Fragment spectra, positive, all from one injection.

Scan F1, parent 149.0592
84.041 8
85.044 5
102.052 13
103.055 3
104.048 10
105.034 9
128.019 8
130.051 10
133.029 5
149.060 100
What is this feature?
Losses from the precursor: CH2O2 + H2O to 85.044. Observed at 19 s.

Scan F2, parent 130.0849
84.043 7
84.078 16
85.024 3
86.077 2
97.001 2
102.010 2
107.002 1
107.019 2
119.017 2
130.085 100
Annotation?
Composition C6H12NO2+; not identified further. A better scan would help confirm this. Observed at 17 s.

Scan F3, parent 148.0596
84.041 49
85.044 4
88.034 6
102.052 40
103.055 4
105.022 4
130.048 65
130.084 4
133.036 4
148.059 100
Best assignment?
Composition C5H10NO4+; not identified further. A better scan would help confirm this. Observed at 17 s.

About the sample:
Source: Homo sapiens
Acquired on: maXis
Material: feces
Clinical group: healthy
Project: DrugMetabolism
Accession: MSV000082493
